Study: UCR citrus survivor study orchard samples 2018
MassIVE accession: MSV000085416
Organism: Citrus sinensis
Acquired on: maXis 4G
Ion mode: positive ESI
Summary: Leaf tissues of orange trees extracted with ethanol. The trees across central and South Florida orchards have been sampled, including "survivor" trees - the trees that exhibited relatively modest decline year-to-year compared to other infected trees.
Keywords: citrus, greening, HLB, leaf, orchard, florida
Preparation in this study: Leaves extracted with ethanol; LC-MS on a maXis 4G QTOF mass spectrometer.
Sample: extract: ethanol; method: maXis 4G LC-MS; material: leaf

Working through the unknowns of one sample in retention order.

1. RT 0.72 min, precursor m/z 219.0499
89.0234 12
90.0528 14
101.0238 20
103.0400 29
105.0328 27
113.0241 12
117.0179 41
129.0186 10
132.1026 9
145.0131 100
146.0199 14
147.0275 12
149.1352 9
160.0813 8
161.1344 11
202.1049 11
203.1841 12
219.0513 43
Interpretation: Best ion formula, uncertain: C8H11O7+. This scan alone may not settle the call. (p = 0.81).
Assigned peaks: 219.0513 = C8H11O7+ (precursor) | 145.0131 = C5H5O5+ (C3H6O2 lost) | 129.0186 = C5H5O4+ (C3H6O3 lost) | 117.0179 = C4H5O4+ | 113.0241 = C5H5O3+ | 105.0328 = C7H5O+ | 101.0238 = C4H5O3+ | 89.0234 = C3H5O3+

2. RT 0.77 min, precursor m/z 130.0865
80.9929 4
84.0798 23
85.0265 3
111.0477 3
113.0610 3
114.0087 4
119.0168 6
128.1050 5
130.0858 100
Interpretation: C6H12NO2+; most likely C6H11NO2 as [M+H]+. No structure assigned.

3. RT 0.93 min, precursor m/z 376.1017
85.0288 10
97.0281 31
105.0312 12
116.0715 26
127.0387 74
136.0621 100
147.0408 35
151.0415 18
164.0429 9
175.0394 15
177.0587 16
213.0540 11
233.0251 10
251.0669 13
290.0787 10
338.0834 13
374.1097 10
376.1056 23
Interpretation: By mass alone: 136.0621 C5H6N5+, 127.0387 C6H7O3+, 97.0281 C5H5O2+, 85.0288 C4H5O2+.

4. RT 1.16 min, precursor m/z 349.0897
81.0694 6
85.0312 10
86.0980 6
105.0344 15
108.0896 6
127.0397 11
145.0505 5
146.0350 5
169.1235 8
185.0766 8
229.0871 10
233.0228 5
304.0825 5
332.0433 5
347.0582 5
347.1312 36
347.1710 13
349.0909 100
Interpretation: By mass alone: 145.0505 C7H5N4+, 81.0694 C6H9+.

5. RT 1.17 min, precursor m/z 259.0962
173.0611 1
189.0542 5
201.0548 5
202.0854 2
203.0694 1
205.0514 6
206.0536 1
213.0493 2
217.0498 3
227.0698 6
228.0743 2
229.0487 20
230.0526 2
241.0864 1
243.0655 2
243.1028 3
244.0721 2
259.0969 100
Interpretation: C15H15O4+; most likely C15H14O4 as [M+H]+. No structure assigned. Class: Coumarins and derivatives. (p = 0.90).
Candidates for C15H14O4 [M+H]+, with the chance of each: Xanthoxyletin, COc1c2c(cc3oc(=O)ccc13)OC(C)(C)C=C2: 0.24 | 5-Methoxyseselin, COc1cc2c(c3oc(=O)ccc13)C=CC(C)(C)O2: 0.07 | not listed: 0.69
Assigned peaks: 259.0969 = C15H15O4+ (precursor) | 243.0655 = C14H11O4+ (CH4 lost) | 241.0864 = C15H13O3+ (H2O lost) | 229.0487 = C13H9O4+ (C2H6 lost) | 227.0698 = C14H11O3+ (CH4O lost) | 217.0498 = C12H9O4+ (C3H6 lost) | 203.0694 = C12H11O3+ (C3H4O lost) | 201.0548 = C12H9O3+ (C3H6O lost) | 189.0542 = C11H9O3+ (C4H6O lost)

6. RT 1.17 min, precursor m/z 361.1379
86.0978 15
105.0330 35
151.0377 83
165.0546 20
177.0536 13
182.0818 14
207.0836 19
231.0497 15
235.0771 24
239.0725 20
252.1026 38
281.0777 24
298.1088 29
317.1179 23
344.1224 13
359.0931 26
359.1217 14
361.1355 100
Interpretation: Unassigned.

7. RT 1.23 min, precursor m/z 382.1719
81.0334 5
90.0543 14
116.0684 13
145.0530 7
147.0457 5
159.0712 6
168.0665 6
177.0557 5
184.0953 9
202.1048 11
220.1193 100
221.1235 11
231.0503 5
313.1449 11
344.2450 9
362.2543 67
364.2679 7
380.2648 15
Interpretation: Ion formula C15H28NO10+; adduct and structure open. This scan alone may not settle the call.

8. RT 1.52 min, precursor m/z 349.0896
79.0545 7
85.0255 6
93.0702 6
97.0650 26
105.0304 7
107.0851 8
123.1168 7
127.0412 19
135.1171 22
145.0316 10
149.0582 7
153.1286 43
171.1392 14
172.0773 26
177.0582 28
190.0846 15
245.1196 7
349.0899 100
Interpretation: Best ion formula, uncertain: C15H18NaO8+.

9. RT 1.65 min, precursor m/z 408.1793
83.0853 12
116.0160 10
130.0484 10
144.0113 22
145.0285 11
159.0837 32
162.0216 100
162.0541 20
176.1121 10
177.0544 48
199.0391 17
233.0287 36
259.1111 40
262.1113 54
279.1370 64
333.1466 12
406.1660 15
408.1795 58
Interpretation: [M+H]+ of C16H29N3O7S; a weak lead is CCCC(CCO)SCC(NC(=O)CCC(N)C(=O)O)C(=O)NCC(=O)O or something close to it. Class: Carboxylic acids and derivatives. (p = 0.51).
Candidates for C16H29N3O7S [M+H]+, with the chance of each: CCCC(CCO)SCC(NC(=O)CCC(N)C(=O)O)C(=O)NCC(=O)O: 0.23 | not listed: 0.77
Assigned peaks: 408.1795 = C16H30N3O7S+ (precursor) | 333.1466 = C14H25N2O5S+ (C2H5NO2 lost) | 279.1370 = C11H23N2O4S+ | 262.1113 = C11H20NO4S+ | 259.1111 = C11H19N2O3S+ | 233.0287 = C6H7N3O7+• | 177.0544 = C10H9O3+ | 162.0541 = C9H8NO2+ | 162.0216 = C5H8NO3S+ | 159.0837 = C8H15OS+ | 145.0285 = C9H5O2+ | 144.0113 = C5H6NO2S+ | 116.0160 = C4H6NOS+ | 83.0853 = C6H11+

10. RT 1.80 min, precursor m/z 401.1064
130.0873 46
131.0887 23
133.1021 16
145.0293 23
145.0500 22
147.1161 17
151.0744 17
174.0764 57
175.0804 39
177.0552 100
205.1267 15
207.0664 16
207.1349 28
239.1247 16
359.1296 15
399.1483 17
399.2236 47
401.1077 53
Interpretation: Best ion formula, uncertain: C17H21O11+. This scan alone may not settle the call.

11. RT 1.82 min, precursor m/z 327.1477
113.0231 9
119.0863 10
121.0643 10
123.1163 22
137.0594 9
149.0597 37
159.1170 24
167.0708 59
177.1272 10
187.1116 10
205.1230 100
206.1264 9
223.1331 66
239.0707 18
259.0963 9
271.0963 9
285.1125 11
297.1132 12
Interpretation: By mass alone: 167.0708 C9H11O3+, 159.1170 C12H15+, 123.1163 C9H15+, 121.0643 C8H9O+, 113.0231 C5H5O3+.

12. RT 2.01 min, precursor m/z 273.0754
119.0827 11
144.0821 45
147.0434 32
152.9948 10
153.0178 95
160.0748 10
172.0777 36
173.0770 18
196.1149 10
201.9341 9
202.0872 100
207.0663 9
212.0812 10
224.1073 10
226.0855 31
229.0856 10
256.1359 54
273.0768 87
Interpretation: Best ion formula, uncertain: C15H13O5+. Possibly formed in the source. Some main peaks are unassigned, so the spectrum may be mixed.

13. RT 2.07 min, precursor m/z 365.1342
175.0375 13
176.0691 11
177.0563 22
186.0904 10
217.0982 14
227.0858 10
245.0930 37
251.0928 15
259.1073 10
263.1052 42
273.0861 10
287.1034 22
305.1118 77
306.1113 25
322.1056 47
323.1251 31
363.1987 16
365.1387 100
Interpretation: Precursor loses C2H4O2 to 305.1118.

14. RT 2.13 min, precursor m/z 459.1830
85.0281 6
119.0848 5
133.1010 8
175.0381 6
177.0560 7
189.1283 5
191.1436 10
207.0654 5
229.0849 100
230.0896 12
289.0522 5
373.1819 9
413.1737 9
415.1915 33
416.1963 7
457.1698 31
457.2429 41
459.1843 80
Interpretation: By mass alone: 133.1010 C10H13+, 85.0281 C4H5O2+.

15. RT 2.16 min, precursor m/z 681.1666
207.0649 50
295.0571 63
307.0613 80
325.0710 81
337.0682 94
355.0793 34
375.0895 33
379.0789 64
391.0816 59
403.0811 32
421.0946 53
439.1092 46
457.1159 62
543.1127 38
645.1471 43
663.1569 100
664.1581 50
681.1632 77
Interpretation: C30H33O18+; most likely C30H32O18 as [M+H]+. No structure assigned.

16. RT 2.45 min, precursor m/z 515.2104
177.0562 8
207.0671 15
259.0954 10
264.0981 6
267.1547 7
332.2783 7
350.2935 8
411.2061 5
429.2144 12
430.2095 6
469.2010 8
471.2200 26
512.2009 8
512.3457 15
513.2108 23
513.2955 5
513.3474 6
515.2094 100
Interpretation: Best ion formula, uncertain: C22H36NaO12+. This scan alone may not settle the call.

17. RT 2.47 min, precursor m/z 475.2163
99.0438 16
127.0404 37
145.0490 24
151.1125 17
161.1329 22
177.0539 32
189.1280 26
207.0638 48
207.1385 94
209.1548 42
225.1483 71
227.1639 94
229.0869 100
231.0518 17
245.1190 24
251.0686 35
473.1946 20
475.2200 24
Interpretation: C22H35O11+; most likely C22H34O11 as [M+H]+. No structure assigned. (p = 0.77).
Assigned peaks: 475.2200 = C22H35O11+ (precursor) | 227.1639 = C13H23O3+ | 225.1483 = C13H21O3+ | 207.1385 = C13H19O2+ | 189.1280 = C13H17O+ | 177.0539 = C10H9O3+ | 161.1329 = C12H17+ | 151.1125 = C10H15O+ | 145.0490 = C6H9O4+ | 99.0438 = C5H7O2+

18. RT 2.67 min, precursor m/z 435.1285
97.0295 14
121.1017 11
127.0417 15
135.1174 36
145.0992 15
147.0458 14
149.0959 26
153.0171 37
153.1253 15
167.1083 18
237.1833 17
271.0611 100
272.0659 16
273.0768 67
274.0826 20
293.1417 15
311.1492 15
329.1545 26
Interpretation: C21H23O10+; most likely C21H22O10 as [M+H]+. No structure assigned.

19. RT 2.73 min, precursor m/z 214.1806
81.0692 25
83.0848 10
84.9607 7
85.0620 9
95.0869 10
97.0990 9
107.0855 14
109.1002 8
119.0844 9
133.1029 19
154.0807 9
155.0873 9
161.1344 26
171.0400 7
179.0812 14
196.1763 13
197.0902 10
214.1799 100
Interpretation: Best ion formula, uncertain: C12H24NO2+.

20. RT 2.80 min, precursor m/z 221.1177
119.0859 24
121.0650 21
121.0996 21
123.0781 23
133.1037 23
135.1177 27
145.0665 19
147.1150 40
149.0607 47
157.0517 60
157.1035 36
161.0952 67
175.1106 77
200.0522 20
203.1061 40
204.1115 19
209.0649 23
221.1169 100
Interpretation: Best ion formula, uncertain: C13H17O3+.

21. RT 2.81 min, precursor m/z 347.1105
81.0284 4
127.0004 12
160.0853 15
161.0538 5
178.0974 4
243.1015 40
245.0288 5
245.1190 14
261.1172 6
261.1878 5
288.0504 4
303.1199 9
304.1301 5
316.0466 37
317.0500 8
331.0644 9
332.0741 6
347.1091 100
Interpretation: Best ion formula, uncertain: C16H20NaO7+.

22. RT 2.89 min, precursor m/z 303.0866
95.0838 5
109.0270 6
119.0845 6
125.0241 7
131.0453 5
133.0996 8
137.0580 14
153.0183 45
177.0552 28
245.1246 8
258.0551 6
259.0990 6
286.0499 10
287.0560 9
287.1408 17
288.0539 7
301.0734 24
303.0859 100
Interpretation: Ion formula C16H15O6+; adduct and structure open.

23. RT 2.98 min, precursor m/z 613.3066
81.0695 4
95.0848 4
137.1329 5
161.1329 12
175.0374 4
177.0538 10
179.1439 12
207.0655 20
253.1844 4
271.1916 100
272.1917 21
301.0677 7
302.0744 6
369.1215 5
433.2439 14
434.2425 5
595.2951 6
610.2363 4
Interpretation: C27H49O15+; most likely C27H48O15 as [M+H]+. No structure assigned.

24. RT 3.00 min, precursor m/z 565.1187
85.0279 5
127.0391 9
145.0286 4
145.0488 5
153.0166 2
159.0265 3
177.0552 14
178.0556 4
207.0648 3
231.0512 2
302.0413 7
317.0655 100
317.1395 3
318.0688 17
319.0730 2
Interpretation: [M+H]+ of C25H24O15; a weak lead is COc1c(-c2ccc(O)c(O)c2)oc2cc(OC3OC(COC(=O)CC(=O)O)C(O)C(O)C3O)cc(O)c2c1=O or something close to it. Class: Flavonoids. (p = 0.52).
Assigned peaks: 317.0655 = C16H13O7+ | 177.0552 = C10H9O3+ | 145.0488 = C6H9O4+ | 127.0391 = C6H7O3+ | 85.0279 = C4H5O2+

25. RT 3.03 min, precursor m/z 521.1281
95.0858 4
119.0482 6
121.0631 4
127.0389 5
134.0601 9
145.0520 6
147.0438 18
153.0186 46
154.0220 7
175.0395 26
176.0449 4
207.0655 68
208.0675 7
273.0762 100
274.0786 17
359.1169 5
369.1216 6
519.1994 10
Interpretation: [M+H]+ of C24H24O13; a weak lead is O=C(O)CC(=O)OCC1OC(Oc2cc(O)c3c(c2)OC(c2ccc(O)cc2)CC3=O)C(O)C(O)C1O or something close to it. Class: Flavonoids. (p = 0.57).
Candidates for C24H24O13 [M+H]+, with the chance of each: O=C(O)CC(=O)OCC1OC(Oc2cc(O)c3c(c2)OC(c2ccc(O)cc2)CC3=O)C(O)C(O)C1O: 0.57 | O=C(O)CC(=O)OCC1OC(OC2=C(c3ccc(O)cc3)OC3C=C(O)C=C(O)C3=C2)C(O)C(O)C1O: 0.06 | not listed: 0.37
Assigned peaks: 273.0762 = C15H13O5+ | 207.0655 = C11H11O4+ | 175.0395 = C10H7O3+ | 153.0186 = C7H5O4+ | 147.0438 = C9H7O2+ | 127.0389 = C6H7O3+ | 119.0482 = C8H7O+
